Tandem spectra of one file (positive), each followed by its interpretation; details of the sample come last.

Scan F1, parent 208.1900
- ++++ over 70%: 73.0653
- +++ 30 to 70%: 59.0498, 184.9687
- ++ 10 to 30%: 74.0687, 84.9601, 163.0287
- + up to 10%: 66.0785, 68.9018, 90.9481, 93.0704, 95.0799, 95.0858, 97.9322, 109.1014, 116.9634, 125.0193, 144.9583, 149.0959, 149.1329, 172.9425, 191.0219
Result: Ion C10H26NO3+, likely [M+NH4]+ of C10H22O3; structure open. Class: Organooxygen compounds. Retention time: 5.3 min.
Annotated peaks: 59.0498: C3H7O+; 73.0653: C4H9O+; 93.0704: C7H9+; 95.0858: C7H11+; 109.1014: C8H13+ (loss of C2H13NO3)

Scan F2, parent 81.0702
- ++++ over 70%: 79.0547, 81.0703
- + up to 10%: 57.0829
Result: The ion is C6H9+. This scan alone may not settle the call. Retention time: 5.3 min.

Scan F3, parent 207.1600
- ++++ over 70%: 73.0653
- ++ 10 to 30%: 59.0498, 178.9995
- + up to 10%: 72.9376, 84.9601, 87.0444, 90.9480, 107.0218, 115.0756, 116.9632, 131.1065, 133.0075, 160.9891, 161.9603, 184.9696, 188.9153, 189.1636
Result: Fragments with one fitting formula: 73.0653 C4H9O+, 59.0498 C3H7O+. Retention time: 5.3 min.

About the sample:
Listed for the study as a whole: Bacteria, Fungi
Mass spectrometer: Q Exactive Plus
Material: building material coupon swab
Setting: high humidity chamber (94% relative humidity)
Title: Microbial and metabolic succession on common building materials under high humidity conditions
Tags: metabolomics, built environment
